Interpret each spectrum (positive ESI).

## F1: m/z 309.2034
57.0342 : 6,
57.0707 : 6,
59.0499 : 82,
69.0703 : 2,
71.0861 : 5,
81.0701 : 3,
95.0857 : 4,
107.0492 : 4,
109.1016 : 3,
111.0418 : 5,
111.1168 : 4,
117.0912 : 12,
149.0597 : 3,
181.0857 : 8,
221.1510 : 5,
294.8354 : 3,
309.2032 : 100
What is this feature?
[M+Na]+ of C16H30O4; best candidate, uncertain: 2,2,4-Trimethyl-1,3-pentadienol diisobutyrate, CC(C)C(=O)OCC(C)(C)C(OC(=O)C(C)C)C(C)C. Estimated probability 0.51. Retention time: 17.1 min.
Candidates for C16H30O4 [M+Na]+, with the chance of each: 2,2,4-Trimethyl-1,3-pentadienol diisobutyrate, CC(C)C(=O)OCC(C)(C)C(OC(=O)C(C)C)C(C)C (51%); not listed (49%)
Peak formulas, by exact mass: 57.0342 C3H5O+; 57.0707 C4H9+; 59.0499 C3H7O+; 71.0861 C5H11+; 95.0857 C7H11+; 107.0492 C7H7O+; 111.0418 C4H8NaO2+; 111.1168 C8H15+; 117.0912 C6H13O2+; 221.1510 C12H22NaO2+ loss of C4H8O2; 309.2032 C16H30NaO4+ precursor

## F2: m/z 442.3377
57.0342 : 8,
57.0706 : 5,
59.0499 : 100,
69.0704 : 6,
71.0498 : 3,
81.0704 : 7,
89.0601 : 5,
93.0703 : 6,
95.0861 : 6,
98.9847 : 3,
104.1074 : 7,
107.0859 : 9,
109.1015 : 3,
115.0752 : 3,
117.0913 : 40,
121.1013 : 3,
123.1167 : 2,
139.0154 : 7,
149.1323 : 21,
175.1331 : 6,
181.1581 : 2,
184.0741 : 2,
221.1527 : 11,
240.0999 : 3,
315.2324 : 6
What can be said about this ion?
[M+NH4]+ of C21H44O8; probably PPG (7), CC(O)COC(C)COC(C)COC(C)COC(C)COC(C)COC(C)CO or a near isomer. Likely class: Organooxygen compounds. Estimated probability 0.88. Retention time: 17.1 min.
Candidates for C21H44O8 [M+NH4]+, with the chance of each: PPG (7), CC(O)COC(C)COC(C)COC(C)COC(C)COC(C)COC(C)CO (32%); CC(O)COCC(C)OCC(C)OCC(C)OCC(C)OCC(C)OCC(C)O (6%); not listed (62%)
Peak formulas, by exact mass: 57.0342 C3H5O+; 57.0706 C4H9+; 59.0499 C3H7O+; 69.0704 C5H9+; 81.0704 C6H9+; 89.0601 C4H9O2+; 93.0703 C7H9+; 95.0861 C7H11+; 107.0859 C8H11+; 117.0913 C6H13O2+; 149.1323 C11H17+; 175.1331 C9H19O3+

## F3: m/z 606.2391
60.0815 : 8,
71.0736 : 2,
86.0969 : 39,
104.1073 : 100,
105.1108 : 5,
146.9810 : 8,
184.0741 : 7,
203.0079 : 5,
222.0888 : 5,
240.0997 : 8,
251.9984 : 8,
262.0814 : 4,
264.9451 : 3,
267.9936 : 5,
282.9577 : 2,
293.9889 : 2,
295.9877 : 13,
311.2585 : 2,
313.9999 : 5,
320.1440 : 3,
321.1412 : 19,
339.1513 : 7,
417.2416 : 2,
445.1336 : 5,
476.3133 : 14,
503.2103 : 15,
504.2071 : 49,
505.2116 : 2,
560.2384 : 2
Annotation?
Small ions: 104.1073 C5H14NO+, 86.0969 C5H12N+, 60.0815 C3H10N+. No confident formula. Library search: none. Retention time: 17.1 min.

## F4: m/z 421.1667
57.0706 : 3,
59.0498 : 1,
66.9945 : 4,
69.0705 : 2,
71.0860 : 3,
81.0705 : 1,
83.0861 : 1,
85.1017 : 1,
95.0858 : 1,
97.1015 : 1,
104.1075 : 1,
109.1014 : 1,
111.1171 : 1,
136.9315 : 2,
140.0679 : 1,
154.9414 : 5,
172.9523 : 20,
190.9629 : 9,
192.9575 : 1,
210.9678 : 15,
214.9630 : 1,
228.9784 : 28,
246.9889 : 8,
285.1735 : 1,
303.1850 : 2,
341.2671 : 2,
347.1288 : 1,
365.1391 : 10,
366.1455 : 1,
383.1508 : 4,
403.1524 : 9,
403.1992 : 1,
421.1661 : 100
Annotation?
Small ions: 71.0860 C5H11+, 69.0705 C5H9+, 57.0706 C4H9+. No confident formula. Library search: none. Retention time: 17.1 min.

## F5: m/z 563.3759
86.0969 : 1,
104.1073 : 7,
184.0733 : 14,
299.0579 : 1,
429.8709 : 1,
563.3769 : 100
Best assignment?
Small ions: 104.1073 C5H14NO+, 86.0969 C5H12N+. No confident formula. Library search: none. Retention time: 17.1 min.

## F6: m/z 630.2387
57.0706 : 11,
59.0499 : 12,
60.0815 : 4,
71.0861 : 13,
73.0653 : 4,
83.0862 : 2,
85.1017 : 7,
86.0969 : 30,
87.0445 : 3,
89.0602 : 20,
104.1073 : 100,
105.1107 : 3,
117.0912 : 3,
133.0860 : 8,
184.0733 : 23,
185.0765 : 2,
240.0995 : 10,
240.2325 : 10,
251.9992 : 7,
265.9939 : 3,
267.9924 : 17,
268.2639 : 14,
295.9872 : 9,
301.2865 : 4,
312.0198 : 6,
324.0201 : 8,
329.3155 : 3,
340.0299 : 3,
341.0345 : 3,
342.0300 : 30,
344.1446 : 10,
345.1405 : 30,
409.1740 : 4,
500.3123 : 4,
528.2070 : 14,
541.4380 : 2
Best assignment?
Formula candidates: C28H40NO15+ (score 0.86, explains 100%). Under C28H40NO15+: main product ions: 345.1405 C12H25O11+, 344.1446 C26H18N+, 342.0300 C9H12NO13+, 324.0201 C9H10NO12+, 312.0198 C8H10NO12+, 268.2639 C17H34NO+, 251.9992 C6H6NO10+, 240.2325 C15H30NO+, 133.0860 C6H13O3+, 89.0602 C4H9O2+, 85.1017 C6H13+, 71.0861 C5H11+, 59.0499 C3H7O+, 57.0706 C4H9+. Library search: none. Retention time: 17.1 min.

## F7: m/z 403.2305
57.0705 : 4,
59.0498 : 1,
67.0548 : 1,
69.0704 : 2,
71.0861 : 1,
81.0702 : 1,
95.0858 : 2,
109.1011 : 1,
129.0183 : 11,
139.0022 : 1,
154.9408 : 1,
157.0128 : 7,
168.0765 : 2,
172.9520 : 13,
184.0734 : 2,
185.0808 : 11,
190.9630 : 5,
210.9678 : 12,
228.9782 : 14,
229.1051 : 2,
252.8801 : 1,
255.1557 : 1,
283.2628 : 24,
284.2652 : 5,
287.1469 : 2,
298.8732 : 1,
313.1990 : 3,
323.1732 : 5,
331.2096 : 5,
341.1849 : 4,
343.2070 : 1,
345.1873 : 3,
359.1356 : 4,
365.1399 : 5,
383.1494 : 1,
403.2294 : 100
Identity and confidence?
Small ions: 168.0765 C7H10N3O2+, 109.1011 C8H13+, 95.0858 C7H11+, 81.0702 C6H9+, 71.0861 C5H11+, 69.0704 C5H9+, 67.0548 C5H7+, 57.0705 C4H9+. No confident formula. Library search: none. Retention time: 17.1 min.

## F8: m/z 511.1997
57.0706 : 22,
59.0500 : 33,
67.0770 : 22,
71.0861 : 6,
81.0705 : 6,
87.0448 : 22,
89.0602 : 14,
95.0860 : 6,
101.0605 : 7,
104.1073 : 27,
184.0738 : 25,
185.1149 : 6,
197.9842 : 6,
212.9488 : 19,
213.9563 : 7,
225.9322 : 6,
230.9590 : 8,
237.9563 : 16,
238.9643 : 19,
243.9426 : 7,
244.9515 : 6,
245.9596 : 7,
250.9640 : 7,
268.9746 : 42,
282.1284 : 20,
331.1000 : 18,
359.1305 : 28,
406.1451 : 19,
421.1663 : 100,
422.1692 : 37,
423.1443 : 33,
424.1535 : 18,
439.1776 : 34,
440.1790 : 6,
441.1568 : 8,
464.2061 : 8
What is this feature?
Small ions: 104.1073 C5H14NO+, 101.0605 C5H9O2+, 95.0860 C7H11+, 89.0602 C4H9O2+, 87.0448 C4H7O2+, 81.0705 C6H9+, 71.0861 C5H11+, 57.0706 C4H9+. No confident formula. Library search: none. Retention time: 17.1 min.

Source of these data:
Species: Bathymodiolus azoricus
Instrument: Q Exactive
Preparation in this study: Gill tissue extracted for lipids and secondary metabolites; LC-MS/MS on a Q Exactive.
Sample: material: gill tissue
Dataset: Bathymodiolus comp
Accession: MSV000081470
